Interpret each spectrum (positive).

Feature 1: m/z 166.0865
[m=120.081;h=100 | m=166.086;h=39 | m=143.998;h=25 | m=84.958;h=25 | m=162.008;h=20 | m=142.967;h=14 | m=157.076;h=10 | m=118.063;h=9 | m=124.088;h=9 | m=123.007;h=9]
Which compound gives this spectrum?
[M+H]+ of C9H11NO2, probably Phenylalanine, NC(Cc1ccccc1)C(=O)O. Class: Carboxylic acids and derivatives. A better scan would help confirm this. RT = 0.6 min.
Fragment ions: 166.086 C9H12NO2+ (precursor) | 120.081 C8H10N+ phenylalanine immonium
Possible structures for C9H11NO2 [M+H]+ (probability): Phenylalanine, NC(Cc1ccccc1)C(=O)O, p=0.89 | other, p=0.11

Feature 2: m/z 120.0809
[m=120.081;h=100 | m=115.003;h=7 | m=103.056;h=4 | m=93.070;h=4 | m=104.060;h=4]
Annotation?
Ion formula C8H10N+; adduct and structure open. RT = 0.7 min

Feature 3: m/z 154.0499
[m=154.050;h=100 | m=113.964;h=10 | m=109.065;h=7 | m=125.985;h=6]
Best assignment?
Best ion formula, uncertain: C7H8NO3+. RT = 0.8 min

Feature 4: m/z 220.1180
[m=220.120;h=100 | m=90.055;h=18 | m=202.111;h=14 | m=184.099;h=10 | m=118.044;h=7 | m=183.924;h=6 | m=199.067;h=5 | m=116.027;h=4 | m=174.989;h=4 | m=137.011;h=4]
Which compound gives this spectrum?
Low-mass fragments fit 90.055 C3H8NO2+. Formula: undetermined. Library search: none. RT = 0.8 min

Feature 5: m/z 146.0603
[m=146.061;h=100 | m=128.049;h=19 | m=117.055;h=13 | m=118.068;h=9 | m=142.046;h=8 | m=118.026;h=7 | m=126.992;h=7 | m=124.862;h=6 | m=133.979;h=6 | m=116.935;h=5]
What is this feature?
Ion formula C9H8NO+; adduct and structure open. RT = 1.0 min

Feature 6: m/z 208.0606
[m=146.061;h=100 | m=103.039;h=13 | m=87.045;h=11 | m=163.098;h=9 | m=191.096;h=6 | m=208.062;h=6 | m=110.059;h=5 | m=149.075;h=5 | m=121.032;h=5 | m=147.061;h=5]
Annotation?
Best ion formula, uncertain: C10H10NO4+. RT = 1.0 min.
Fragment ions: 208.062 C10H10NO4+ (precursor) | 146.061 C9H8NO+ (CH2O3 lost) | 103.039 C4H7O3+

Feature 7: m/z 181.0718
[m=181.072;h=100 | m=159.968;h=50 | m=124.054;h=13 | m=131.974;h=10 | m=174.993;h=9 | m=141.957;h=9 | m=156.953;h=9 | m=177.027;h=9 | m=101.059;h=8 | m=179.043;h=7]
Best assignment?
Ion formula C7H9N4O2+; adduct and structure open. A better scan would help confirm this. RT = 1.7 min

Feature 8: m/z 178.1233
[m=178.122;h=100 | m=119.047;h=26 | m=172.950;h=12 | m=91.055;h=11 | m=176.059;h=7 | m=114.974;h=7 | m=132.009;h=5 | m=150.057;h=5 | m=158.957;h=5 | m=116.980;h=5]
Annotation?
Ion formula C11H16NO+; adduct and structure open. A better scan would help confirm this. RT = 1.8 min

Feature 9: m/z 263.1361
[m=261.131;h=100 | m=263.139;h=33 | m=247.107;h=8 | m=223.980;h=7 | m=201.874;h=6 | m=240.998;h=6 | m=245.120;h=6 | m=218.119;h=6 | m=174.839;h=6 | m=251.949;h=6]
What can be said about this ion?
Best ion formula, uncertain: C12H20N2NaO3+. This ion alone may not settle the call. RT = 1.8 min

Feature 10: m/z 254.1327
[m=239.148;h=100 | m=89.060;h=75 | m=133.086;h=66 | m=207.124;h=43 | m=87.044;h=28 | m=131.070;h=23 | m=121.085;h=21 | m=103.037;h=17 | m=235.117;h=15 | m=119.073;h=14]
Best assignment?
Likely magnesium adduct ion: MgC8H21N3O3Na+. RT = 1.8 min

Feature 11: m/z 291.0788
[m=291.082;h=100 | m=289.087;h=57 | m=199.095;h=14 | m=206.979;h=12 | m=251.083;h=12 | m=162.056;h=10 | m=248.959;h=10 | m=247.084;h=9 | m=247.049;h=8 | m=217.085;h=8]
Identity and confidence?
Formula: undetermined. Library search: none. RT = 1.9 min

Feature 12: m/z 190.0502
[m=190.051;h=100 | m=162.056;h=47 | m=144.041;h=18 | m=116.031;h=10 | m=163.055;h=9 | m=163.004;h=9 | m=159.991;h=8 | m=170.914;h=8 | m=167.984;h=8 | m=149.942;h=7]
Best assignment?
Ion formula C10H8NO3+; adduct and structure open. A better scan would help confirm this. RT = 1.9 min

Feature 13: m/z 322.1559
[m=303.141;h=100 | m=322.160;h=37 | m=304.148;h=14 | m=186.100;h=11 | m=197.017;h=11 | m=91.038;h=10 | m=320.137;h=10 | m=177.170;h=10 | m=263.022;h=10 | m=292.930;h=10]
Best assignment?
Best ion formula, uncertain: C19H20N3O2+. A better scan would help confirm this. RT = 2.1 min

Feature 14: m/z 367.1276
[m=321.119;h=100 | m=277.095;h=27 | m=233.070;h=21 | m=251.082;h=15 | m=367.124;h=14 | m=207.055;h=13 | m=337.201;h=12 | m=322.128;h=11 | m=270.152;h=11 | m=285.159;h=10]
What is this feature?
Best ion formula, uncertain: C20H19N2O5+. A better scan would help confirm this. RT = 2.2 min

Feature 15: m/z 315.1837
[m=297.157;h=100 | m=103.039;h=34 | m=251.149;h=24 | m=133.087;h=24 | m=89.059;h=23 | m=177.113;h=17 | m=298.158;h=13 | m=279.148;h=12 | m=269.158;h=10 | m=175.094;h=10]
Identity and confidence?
Likely magnesium adduct ion: MgC15H31O3S+. RT = 2.2 min

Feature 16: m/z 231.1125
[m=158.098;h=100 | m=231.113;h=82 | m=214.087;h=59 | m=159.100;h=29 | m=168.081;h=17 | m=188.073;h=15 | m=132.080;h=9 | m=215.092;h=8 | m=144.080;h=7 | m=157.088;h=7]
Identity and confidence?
Ion formula C13H15N2O2+; adduct and structure open. A better scan would help confirm this. RT = 2.2 min

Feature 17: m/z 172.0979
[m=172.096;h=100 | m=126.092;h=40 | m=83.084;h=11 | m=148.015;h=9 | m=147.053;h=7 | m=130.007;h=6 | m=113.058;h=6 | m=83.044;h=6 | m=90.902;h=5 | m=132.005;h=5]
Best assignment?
Ion formula C8H14NO3+; adduct and structure open. A better scan would help confirm this. RT = 2.2 min

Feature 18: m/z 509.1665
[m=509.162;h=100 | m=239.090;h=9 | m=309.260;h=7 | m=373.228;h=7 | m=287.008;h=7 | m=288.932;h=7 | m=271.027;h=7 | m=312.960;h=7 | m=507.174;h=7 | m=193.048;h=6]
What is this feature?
Best ion formula, uncertain: C22H30NaO12+. A better scan would help confirm this. RT = 2.3 min

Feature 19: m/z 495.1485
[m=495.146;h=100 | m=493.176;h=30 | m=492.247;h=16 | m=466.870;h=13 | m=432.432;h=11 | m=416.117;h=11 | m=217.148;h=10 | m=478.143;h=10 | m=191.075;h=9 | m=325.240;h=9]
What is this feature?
Best ion formula, uncertain: C19H28KN4O9+. This ion alone may not settle the call. RT = 2.3 min

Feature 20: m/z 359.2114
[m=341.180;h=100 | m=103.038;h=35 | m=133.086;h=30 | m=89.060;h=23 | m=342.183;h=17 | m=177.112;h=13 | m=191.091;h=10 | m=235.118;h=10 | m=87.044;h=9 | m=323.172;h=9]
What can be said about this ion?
Likely magnesium adduct ion: MgC17H35O4S+. RT = 2.4 min

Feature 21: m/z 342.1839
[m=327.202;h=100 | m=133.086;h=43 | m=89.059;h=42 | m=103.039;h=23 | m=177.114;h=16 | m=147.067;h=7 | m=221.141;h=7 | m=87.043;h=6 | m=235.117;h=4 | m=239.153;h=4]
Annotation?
Likely magnesium adduct ion: MgC18H28N3S+. RT = 2.4 min

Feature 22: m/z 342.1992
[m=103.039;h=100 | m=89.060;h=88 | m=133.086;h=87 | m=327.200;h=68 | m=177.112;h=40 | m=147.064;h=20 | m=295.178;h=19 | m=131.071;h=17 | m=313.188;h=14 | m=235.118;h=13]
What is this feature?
Low-mass fragments fit 131.071 C6H11O3+, 103.039 C4H7O3+, 89.060 C4H9O2+. Formula: undetermined. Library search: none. RT = 2.4 min

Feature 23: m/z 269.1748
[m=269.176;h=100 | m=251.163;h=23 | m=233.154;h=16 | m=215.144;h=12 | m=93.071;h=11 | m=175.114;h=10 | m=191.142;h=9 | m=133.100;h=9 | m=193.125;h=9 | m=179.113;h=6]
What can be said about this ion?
Ion formula C15H25O4+; adduct and structure open. A better scan would help confirm this. RT = 2.4 min

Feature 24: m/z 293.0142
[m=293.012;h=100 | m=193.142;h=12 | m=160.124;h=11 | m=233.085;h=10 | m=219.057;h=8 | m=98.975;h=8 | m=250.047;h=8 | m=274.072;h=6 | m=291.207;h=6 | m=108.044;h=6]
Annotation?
Ion formula C9H10N4NaO2S2+; adduct and structure open. This ion alone may not settle the call. RT = 2.5 min

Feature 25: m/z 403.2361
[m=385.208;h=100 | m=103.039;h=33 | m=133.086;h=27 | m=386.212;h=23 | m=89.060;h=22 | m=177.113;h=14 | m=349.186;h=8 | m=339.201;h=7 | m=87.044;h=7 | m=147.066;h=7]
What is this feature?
Likely magnesium adduct ion: MgC14H36N4O6Na+. RT = 2.5 min

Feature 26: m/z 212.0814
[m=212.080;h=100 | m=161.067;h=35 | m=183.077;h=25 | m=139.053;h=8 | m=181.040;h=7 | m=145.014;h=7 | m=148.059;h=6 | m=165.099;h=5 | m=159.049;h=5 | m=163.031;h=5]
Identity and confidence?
Mass differences fit CH5N to 181.040. Formula: undetermined. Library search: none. RT = 2.5 min

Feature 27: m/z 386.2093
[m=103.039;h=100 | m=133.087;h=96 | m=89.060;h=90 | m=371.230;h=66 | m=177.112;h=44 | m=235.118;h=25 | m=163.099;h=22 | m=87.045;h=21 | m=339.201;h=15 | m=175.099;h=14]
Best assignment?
Likely magnesium adduct ion: MgC13H34N2O9+. RT = 2.5 min

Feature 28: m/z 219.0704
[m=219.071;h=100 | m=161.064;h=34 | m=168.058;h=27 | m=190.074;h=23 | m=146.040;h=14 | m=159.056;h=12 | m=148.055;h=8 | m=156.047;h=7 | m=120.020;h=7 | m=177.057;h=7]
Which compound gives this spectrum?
Formula: undetermined. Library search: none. RT = 2.5 min

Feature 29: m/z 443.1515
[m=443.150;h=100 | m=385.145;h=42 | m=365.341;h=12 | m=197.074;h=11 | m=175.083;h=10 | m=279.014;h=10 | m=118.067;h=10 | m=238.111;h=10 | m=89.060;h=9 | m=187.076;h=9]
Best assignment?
Low-mass fragments fit 89.060 C4H9O2+. Formula: undetermined. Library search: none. RT = 2.6 min

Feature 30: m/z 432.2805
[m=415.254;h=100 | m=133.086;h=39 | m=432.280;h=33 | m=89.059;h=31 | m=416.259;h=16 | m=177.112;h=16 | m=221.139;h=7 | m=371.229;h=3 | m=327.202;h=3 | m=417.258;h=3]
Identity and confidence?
[M+NH4]+ of C18H38O10, probably Nonaethylene glycol, OCCOCCOCCOCCOCCOCCOCCOCCOCCO. Class: Organooxygen compounds. RT = 2.6 min.
Fragment ions: 432.280 C18H42NO10+ (precursor) | 415.254 C18H39O10+ (NH3 lost) | 221.139 C10H21O5+ (*CCOCCOCCOCCOCCO) | 177.112 C8H17O4+ (*CCOCCOCCOCCO) | 133.086 C6H13O3+ (*CCOCCOCCO) | 89.059 C4H9O2+ (*CCOCCO)
Possible structures for C18H38O10 [M+NH4]+ (probability): Nonaethylene glycol, OCCOCCOCCOCCOCCOCCOCCOCCOCCO, p=0.87 | other, p=0.13

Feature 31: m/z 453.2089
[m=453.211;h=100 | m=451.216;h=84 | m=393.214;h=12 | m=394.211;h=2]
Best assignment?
Ion formula C18H38KO10+; adduct and structure open. This ion alone may not settle the call. RT = 2.6 min

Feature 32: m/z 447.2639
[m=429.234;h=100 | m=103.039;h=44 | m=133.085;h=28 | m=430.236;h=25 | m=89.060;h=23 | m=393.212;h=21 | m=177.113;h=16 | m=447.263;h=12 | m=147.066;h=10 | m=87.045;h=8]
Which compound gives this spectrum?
Low-mass fragments fit 103.039 C4H7O3+, 89.060 C4H9O2+, 87.045 C4H7O2+. Formula: undetermined. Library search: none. RT = 2.6 min

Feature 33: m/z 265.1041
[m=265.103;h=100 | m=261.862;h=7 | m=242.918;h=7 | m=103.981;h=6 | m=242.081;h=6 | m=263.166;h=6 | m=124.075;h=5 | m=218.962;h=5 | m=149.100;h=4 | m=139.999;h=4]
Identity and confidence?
Ion formula C12H18NaO5+; adduct and structure open. This ion alone may not settle the call. RT = 2.7 min

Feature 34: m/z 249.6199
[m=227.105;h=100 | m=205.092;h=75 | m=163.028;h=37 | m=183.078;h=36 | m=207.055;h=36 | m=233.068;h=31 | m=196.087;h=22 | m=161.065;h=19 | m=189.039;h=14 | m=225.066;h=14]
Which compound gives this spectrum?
Formula: undetermined. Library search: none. RT = 2.7 min

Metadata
Organism: Homo sapiens
MS platform: maXis
Study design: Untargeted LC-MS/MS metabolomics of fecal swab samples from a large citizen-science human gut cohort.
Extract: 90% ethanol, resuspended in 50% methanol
Material: feces
Clinical group: healthy
Study: AmericanGut3K dataset
